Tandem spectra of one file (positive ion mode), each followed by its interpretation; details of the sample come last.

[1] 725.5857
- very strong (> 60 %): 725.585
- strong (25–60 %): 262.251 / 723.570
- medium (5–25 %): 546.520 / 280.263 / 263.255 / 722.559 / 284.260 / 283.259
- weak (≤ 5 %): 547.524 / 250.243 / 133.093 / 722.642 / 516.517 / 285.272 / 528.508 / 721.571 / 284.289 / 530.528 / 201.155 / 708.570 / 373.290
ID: Tentative composition C41H82NaO8+. This ion alone may not settle the call. RT = 669 s

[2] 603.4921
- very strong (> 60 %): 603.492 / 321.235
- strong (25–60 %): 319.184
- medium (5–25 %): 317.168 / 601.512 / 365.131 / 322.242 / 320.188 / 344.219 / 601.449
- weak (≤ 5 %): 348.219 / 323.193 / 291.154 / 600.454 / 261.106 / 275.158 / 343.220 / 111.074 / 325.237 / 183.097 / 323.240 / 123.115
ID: Tentative composition C36H68NaO5+. This scan alone may not settle the call. Much of the strong signal is not assigned to this ion. RT = 685 s

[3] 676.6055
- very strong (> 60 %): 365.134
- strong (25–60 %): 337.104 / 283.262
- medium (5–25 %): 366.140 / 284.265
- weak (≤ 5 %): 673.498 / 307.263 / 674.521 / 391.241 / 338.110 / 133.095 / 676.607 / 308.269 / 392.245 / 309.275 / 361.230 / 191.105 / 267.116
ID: Tentative composition C39H82NO7+. RT = 681 s

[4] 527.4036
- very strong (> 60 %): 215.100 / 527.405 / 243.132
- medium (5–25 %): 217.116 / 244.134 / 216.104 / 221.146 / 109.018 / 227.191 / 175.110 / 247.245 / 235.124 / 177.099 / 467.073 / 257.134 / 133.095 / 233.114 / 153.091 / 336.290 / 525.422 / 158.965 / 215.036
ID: Tentative composition C29H55N2O6+. This scan alone may not settle the call. RT = 686 s

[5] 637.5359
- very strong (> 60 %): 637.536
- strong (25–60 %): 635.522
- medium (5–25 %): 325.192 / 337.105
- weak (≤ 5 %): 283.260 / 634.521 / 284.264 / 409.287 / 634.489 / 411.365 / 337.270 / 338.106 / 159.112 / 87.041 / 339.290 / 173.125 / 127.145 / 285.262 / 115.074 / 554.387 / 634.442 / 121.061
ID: Tentative composition C39H73O6+. This scan alone may not settle the call. RT = 680 s

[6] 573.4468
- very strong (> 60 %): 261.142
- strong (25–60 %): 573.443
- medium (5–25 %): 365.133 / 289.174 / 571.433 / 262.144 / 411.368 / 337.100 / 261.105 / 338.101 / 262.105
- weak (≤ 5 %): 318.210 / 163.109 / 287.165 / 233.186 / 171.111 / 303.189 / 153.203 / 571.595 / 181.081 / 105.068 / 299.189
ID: Tentative composition C36H61O5+. This scan alone may not settle the call. Much of the strong signal is not assigned to this ion. RT = 667 s

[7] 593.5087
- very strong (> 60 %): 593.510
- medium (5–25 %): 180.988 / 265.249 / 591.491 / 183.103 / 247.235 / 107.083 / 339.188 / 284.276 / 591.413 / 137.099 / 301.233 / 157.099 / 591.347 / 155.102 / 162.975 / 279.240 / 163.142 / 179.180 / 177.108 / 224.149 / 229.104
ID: Tentative composition C35H70NaO5+. This ion alone may not settle the call. RT = 673 s

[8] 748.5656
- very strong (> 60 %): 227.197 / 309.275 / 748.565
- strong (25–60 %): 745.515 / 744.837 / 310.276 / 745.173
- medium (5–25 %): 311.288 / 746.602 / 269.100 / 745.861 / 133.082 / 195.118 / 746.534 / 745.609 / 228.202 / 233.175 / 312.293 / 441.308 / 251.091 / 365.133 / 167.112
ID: Tentative composition C42H79NNaO8+. This ion alone may not settle the call. RT = 670 s

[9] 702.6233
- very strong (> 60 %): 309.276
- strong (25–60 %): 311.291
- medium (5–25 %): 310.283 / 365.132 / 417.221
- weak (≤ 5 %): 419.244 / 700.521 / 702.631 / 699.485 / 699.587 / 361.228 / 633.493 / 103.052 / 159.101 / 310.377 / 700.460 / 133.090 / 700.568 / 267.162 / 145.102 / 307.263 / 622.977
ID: Tentative composition C41H84NO7+. Estimated probability 0.55. RT = 675 s.
Peak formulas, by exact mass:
  309.276 = C20H37O2+

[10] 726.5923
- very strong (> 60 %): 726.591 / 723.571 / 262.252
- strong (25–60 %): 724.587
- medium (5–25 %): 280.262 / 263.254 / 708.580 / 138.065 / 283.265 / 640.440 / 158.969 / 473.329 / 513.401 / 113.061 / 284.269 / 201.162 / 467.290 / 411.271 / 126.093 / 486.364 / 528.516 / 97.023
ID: Neutral losses: H2O to 708.580. By mass alone: 138.065 C6H8N3O+. RT = 667 s

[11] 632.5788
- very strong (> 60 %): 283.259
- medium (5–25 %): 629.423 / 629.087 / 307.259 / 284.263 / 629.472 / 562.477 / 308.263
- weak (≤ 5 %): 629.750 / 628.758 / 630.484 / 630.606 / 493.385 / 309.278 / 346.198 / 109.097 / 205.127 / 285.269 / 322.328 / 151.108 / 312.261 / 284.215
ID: Ion formula C37H78NO6+; adduct and structure open. This scan alone may not settle the call. Much of the strong signal is not assigned to this ion. RT = 671 s

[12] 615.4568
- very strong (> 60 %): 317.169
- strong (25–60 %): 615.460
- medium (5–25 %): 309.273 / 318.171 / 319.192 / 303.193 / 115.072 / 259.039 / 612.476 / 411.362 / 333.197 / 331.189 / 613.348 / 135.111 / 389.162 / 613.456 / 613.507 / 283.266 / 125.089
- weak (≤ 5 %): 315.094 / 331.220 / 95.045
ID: Tentative composition C36H64NaO6+. This scan alone may not settle the call. RT = 672 s

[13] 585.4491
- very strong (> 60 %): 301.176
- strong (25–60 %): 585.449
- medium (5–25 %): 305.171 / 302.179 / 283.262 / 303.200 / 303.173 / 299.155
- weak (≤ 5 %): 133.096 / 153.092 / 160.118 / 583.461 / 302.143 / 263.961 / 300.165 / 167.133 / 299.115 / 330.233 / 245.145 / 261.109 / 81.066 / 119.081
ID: Tentative composition C37H61O5+. This scan alone may not settle the call. Much of the strong signal is not assigned to this ion. RT = 664 s

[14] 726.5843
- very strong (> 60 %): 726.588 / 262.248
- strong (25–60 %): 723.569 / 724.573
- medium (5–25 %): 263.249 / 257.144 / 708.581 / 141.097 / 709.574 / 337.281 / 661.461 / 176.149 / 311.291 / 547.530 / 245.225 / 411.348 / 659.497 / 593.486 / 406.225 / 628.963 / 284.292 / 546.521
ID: Tentative composition C42H80NO8+. RT = 671 s

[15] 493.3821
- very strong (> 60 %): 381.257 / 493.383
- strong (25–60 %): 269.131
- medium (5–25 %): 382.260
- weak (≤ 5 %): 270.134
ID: Tentative composition C28H54NaO5+. This scan alone may not settle the call. Much of the strong signal is not assigned to this ion. RT = 671 s

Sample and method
Organism: Homo sapiens
Instrument: maXis
Study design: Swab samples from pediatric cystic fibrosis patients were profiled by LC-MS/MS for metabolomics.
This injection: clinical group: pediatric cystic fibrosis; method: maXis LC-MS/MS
Study: Pediatric CF samples
